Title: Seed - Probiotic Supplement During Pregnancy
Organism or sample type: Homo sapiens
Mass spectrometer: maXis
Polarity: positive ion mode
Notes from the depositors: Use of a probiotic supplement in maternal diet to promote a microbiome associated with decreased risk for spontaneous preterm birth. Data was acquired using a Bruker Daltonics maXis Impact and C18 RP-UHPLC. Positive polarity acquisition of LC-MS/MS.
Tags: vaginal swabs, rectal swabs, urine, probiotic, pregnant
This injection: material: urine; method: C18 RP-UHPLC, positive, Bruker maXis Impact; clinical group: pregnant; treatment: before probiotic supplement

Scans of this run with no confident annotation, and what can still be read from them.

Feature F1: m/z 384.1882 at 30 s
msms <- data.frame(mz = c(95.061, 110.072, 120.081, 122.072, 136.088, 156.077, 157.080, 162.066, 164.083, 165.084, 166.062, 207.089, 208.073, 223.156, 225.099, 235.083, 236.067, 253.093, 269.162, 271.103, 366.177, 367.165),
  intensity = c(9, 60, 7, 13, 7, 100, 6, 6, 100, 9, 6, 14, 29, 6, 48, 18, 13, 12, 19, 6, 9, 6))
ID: Tentatively CC(C)CC(NC(=O)C(Cc1cnc[nH]1)NC(=O)C(N)CC(=O)O)C(=O)O or a related isomer (C16H25N5O6, [M+H]+). Confidence 0.51.
Fragment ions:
  367.165 C16H23N4O6+
  366.177 C16H24N5O5+
  269.162 C12H21N4O3+
  253.093 C10H13N4O4+
  236.067 C10H10N3O4+
  235.083 C10H11N4O3+
  225.099 C9H13N4O3+
  208.073 C9H10N3O3+
  166.062 C7H8N3O2+
  164.083 C8H10N3O+
  156.077 C6H10N3O2+
  136.088 C7H10N3+
  122.072 C6H8N3+
  120.081 C8H10N+
  110.072 C5H8N3+
  95.061 C5H7N2+

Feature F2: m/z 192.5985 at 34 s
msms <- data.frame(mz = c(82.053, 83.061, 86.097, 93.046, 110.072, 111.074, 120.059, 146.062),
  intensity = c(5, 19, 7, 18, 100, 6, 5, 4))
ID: No confident match or formula.

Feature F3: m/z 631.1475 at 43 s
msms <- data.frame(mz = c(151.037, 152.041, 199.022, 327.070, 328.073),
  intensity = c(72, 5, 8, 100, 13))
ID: C24H32NaO18+; most likely C12H16O9 as [2M+Na]+. No structure assigned. This ion alone may not settle the call. Confidence 0.77.
Fragment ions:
  199.022 C6H8NaO6+
  151.037 C6H8NaO3+

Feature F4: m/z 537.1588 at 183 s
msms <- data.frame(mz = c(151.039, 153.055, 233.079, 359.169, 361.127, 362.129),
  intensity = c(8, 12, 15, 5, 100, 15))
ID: C23H30NaO13+; most likely C23H30O13 as [M+Na]+. No structure assigned. Confidence 0.80.
Fragment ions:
  361.127 C17H22NaO7+
  233.079 C11H14NaO4+
  153.055 C8H9O3+
  151.039 C8H7O3+

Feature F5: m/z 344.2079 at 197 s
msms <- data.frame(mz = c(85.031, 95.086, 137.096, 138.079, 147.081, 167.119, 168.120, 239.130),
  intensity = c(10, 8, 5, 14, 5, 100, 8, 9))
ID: The ion is C17H30NO6+. A better scan would help confirm this. Some main peaks are unassigned, so the spectrum may be mixed.

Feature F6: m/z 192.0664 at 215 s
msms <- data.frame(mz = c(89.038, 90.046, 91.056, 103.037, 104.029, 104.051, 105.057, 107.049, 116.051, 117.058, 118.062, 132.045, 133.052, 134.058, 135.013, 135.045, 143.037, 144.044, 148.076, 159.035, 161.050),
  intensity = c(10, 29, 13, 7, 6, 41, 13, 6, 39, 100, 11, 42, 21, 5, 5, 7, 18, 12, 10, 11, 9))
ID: Tentatively 1-Methoxyindole-3-carboxylic acid, COn1cc(C(=O)O)c2ccccc21 (C10H9NO3, [M+H]+). Confidence 0.64.
Candidates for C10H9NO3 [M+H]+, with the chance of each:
  1-Methoxyindole-3-carboxylic acid, COn1cc(C(=O)O)c2ccccc21, p=64%
  other, p=36%
Fragment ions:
  148.076 C9H10NO+
  143.037 C9H5NO+•
  135.045 C8H7O2+
  133.052 C8H7NO+•
  132.045 C8H6NO+
  117.058 C8H7N+•
  116.051 C8H6N+
  107.049 C7H7O+
  104.051 C7H6N+
  91.056 C7H7+
  90.046 C7H6+•

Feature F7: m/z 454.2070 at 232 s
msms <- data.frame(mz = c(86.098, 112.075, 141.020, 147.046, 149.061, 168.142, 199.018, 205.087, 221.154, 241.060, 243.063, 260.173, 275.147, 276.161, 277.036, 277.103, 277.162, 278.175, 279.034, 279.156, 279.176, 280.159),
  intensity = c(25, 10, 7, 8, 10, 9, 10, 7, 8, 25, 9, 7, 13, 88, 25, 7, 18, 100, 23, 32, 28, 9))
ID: C22H32NO9+; most likely C22H31NO9 as [M+H]+. No structure assigned. A better scan would help confirm this. Confidence 0.78.
Candidates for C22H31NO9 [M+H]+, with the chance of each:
  O=C(O)C1OC(Oc2cc(CCCCC(=O)N3CCCCC3)ccc2O)C(O)C(O)C1O (in silico), p=6%
  O=C(O)C1OC(Oc2ccc(CCCCC(=O)N3CCCCC3)cc2O)C(O)C(O)C1O (in silico), p=5%
  other, p=89%
Fragment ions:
  278.175 C16H24NO3+
  276.161 C16H22NO3+
  275.147 C20H19O+
  241.060 C10H11NO6+•
  221.154 C14H21O2+
  205.087 C12H13O3+
  149.061 C9H9O2+
  141.020 C6H5O4+
  112.075 C6H10NO+
  86.098 C5H12N+

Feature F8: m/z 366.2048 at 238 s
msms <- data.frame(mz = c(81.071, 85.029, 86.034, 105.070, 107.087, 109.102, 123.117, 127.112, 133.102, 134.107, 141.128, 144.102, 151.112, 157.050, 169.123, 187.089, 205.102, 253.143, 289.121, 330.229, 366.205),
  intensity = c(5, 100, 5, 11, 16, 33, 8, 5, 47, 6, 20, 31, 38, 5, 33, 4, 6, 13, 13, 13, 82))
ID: Best ion formula, uncertain: C18H28N3O5+. The call may need more than this one scan. Confidence 0.60.
Fragment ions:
  366.205 C18H28N3O5+ (precursor)
  289.121 C15H17N2O4+
  205.102 C16H13+
  187.089 C11H11N2O+
  169.123 C10H17O2+
  157.050 C7H9O4+
  151.112 C10H15O+
  144.102 C7H14NO2+
  141.128 C9H17O+
  133.102 C10H13+
  127.112 C8H15O+
  123.117 C9H15+
  109.102 C8H13+
  107.087 C8H11+
  105.070 C8H9+
  85.029 C4H5O2+
  81.071 C6H9+

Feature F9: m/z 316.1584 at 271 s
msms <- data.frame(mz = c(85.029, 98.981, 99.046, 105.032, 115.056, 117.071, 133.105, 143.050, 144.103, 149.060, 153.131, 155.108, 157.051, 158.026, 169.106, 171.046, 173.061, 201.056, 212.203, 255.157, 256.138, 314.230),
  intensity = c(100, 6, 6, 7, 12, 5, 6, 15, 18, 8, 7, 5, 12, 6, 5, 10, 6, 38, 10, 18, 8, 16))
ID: Fragments with one fitting formula: 115.056 C9H7+, 99.046 C5H7O2+, 85.029 C4H5O2+.

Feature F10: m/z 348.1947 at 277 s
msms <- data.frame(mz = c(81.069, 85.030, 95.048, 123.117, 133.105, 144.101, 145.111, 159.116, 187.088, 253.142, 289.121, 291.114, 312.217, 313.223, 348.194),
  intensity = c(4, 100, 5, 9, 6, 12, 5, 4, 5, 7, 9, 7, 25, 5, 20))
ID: Best ion formula, uncertain: C18H26N3O4+. Confidence 0.65.
Fragment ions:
  348.194 C18H26N3O4+ (precursor)
  289.121 C15H17N2O4+
  187.088 C11H11N2O+
  123.117 C9H15+
  85.030 C4H5O2+

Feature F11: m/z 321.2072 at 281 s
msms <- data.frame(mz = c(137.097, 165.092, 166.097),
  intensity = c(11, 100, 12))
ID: Tentatively 5'-Carboxy-alpha-chromanol, Cc1c(C)c2c(c(C)c1O)CCC(C)(CCCC(C)C(=O)O)O2 (C19H28O4, [M+H]+). Confidence 0.62.
Candidates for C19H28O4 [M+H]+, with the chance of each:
  5'-Carboxy-alpha-chromanol, Cc1c(C)c2c(c(C)c1O)CCC(C)(CCCC(C)C(=O)O)O2, p=62%
  Cc1c(C)c2c(c(C)c1O)CCC(C)(CCC(=O)OC(C)C)O2, p=5%
  other, p=33%
Fragment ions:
  165.092 C10H13O2+
  137.097 C9H13O+

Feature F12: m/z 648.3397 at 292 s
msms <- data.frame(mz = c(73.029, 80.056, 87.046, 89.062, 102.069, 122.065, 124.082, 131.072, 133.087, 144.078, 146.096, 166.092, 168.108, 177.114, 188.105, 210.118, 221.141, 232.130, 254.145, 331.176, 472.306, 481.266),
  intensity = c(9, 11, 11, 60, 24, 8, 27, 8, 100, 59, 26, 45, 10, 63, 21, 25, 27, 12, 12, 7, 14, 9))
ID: C32H51NNaO11+; most likely C32H51NO11 as [M+Na]+. No structure assigned. Likely class: Steroids and steroid derivatives. A better scan would help confirm this. Confidence 0.89.
Candidates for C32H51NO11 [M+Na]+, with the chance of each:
  Glycochenodeoxycholic acid 3-glucuronide, CC(CCC(=O)NCC(=O)O)C1CCC2C3C(O)CC4CC(OC5OC(C(=O)O)C(O)C(O)C5O)CCC4(C)C3CCC12C, p=11%
  CC(CCC(=O)NCC(=O)O)C1CCC2C3CCC4CC(OC5OC(C(=O)O)C(O)C(O)C5O)CCC4(C)C3CC(O)C12C (in silico), p=8%
  other, p=81%
Fragment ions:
  472.306 C26H43NNaO5+
  221.141 C10H21O5+
  188.105 C10H15NNaO+
  177.114 C8H17O4+
  146.096 C8H13NNa+
  144.078 C8H11NNa+
  133.087 C6H13O3+
  131.072 C6H11O3+
  87.046 C4H7O2+
  73.029 C3H5O2+
